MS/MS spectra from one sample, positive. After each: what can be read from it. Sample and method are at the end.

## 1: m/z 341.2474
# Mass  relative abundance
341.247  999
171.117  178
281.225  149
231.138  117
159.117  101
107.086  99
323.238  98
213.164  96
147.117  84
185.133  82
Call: Ion C23H33O2+, likely [M+H-2H2O]+ of C23H36O4; structure open. Class: Steroids and steroid derivatives. (p = 0.83). Eluted at 238 s.
Chance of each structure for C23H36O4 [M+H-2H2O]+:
  CC(CC(=O)O)C1CCC2C3C=CC4CC(O)CCC4(C)C3CC(O)C12C: 8%
  CC(CC(=O)O)C1C=CC2C3C(O)CC4CC(O)CCC4(C)C3CCC12C (in silico): 3%
  none of these: 89%
Fragment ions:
  341.247 precursor
  323.238 C23H31O+ loss of H2O
  231.138 C15H19O2+
  213.164 C16H21+
  185.133 C14H17+
  171.117 C13H15+
  159.117 C12H15+
  147.117 C11H15+
  107.086 C8H11+

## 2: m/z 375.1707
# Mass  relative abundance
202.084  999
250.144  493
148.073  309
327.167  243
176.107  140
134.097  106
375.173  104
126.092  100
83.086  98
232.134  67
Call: Precursor loses CH4S to 327.167. By mass alone: 134.097 C9H12N+, 126.092 C7H12NO+, 83.086 C6H11+. Formula: undetermined. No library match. Eluted at 226 s.

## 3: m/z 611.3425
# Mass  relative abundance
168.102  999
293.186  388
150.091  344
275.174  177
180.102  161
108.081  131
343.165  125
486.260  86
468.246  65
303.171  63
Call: Ion C33H47N4O7+, likely [M+H]+ of C33H46N4O7; structure open. (p = 0.82). Eluted at 239 s.
Fragment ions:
  486.260 C26H36N3O6+
  343.165 C19H23N2O4+
  303.171 C17H23N2O3+
  293.186 C16H25N2O3+
  180.102 C10H14NO2+
  168.102 C9H14NO2+
  150.091 C9H12NO+
  108.081 C7H10N+

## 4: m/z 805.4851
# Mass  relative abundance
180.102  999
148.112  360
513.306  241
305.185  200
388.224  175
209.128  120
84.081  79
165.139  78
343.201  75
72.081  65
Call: By mass alone: 165.139 C10H17N2+, 148.112 C10H14N+, 84.081 C5H10N+, 72.081 C4H10N+. Formula: undetermined. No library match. Eluted at 237 s.

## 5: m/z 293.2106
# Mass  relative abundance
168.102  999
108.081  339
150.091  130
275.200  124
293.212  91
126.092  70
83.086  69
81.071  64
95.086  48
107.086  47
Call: Composition C18H29O3+; not identified further. Some main peaks are unassigned, so the spectrum may be mixed. Eluted at 221 s.

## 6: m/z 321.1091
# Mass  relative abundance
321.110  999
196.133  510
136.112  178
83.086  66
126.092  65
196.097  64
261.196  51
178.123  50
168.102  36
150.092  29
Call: Composition C18H18NaO4+; not identified further. This ion alone may not settle the call. Eluted at 225 s.

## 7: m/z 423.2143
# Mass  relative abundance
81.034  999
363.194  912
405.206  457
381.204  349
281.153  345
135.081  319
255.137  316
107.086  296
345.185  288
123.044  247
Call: Precursor loses C2H2O to 381.204, C2H4O2 to 363.194. By mass alone: 135.081 C9H11O+, 123.044 C7H7O2+, 107.086 C8H11+, 81.034 C5H5O+. Formula: undetermined. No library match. Eluted at 239 s.

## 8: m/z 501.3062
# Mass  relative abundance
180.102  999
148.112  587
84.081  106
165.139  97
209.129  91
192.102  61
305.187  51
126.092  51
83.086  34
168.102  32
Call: By mass alone: 165.139 C10H17N2+, 148.112 C10H14N+, 126.092 C7H12NO+, 84.081 C5H10N+. Candidate ion formulas, none certain: C27H41N4O5+ (score 0.16, explains 90%). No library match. Eluted at 237 s.

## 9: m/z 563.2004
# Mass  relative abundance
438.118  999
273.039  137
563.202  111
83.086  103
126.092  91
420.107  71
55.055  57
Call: By mass alone: 126.092 C7H12NO+, 83.086 C6H11+. Formula: undetermined. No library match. Eluted at 242 s.

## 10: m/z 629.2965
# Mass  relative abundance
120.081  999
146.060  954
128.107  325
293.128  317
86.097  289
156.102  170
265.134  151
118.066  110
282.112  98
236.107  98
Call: Ion formula probably C33H42N4NaO7+. This ion alone may not settle the call. (p = 0.63). Eluted at 234 s.
Fragment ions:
  293.128 C18H17N2O2+
  265.134 C17H17N2O+
  236.107 C16H14NO+
  156.102 C8H14NO2+
  146.060 C9H8NO+
  128.107 C7H14NO+
  120.081 C8H10N+
  118.066 C8H8N+
  86.097 C5H12N+

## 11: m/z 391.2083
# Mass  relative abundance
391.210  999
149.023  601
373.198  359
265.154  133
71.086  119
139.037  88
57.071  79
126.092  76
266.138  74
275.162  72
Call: Ion C20H32NaO6+, likely [M+Na]+ of C20H32O6; structure open. (p = 0.81). Eluted at 221 s.
Fragment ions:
  391.210 precursor
  373.198 C20H30NaO5+ loss of H2O
  275.162 C15H24NaO3+
  149.023 C8H5O3+
  139.037 C5H8NaO3+
  71.086 C5H11+
  57.071 C4H9+

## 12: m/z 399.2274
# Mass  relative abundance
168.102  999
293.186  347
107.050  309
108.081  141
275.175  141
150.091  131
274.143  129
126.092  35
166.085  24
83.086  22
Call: Ion C23H31N2O4+, likely [M+H]+ of C23H30N2O4; structure open. (p = 0.85). Eluted at 226 s.
Fragment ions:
  293.186 C16H25N2O3+
  275.175 C16H23N2O2+
  274.143 C16H20NO3+
  168.102 C9H14NO2+
  150.091 C9H12NO+
  108.081 C7H10N+
  107.050 C7H7O+

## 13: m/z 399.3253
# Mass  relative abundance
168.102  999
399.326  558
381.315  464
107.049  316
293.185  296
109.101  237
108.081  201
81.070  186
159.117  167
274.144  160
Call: Composition C27H43O2+; not identified further. Class: Steroids and steroid derivatives. This scan alone may not settle the call. (p = 0.98). Eluted at 229 s.
Fragment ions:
  399.326 precursor
  381.315 C27H41O+ loss of H2O
  159.117 C12H15+
  109.101 C8H13+
  107.049 C7H7O+
  81.070 C6H9+

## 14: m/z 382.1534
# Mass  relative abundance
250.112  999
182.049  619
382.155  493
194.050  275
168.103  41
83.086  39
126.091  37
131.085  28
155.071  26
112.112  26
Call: Likely CSc1nc(NCC=C(C)C)c2ncn(C3OC(CO)C(O)C3O)c2n1 (C16H23N5O4S, [M+H]+). Class: Purine nucleosides. (p = 0.76). Eluted at 224 s.
Chance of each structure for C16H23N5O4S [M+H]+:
  CSc1nc(NCC=C(C)C)c2ncn(C3OC(CO)C(O)C3O)c2n1: 76%
  none of these: 24%
Fragment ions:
  382.155 precursor
  250.112 C11H16N5S+ (piece *n1cnc2c(NCC=C(C)C)nc(SC)nc21)
  194.050 C7H8N5S+
  182.049 C6H8N5S+
  168.103 C9H14NO2+

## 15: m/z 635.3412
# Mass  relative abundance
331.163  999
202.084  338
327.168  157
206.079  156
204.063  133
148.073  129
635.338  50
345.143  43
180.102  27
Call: Ion formula probably C33H48N4NaO7+. This scan alone may not settle the call. (p = 0.68). Eluted at 224 s.
Fragment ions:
  635.338 precursor
  345.143 C16H22N2NaO5+
  206.079 C9H13NNaO3+
  204.063 C9H11NNaO3+
  202.084 C10H13NNaO2+
  148.073 C7H11NNaO+

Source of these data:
Species: Homo sapiens
MS platform: Q Exactive
Treatment: anti-inflammatory diet
Material: feces
Time: visit T3
Extract: methanol-water (1:1)
Method: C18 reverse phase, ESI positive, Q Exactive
Clinical group: rheumatoid arthritis
Data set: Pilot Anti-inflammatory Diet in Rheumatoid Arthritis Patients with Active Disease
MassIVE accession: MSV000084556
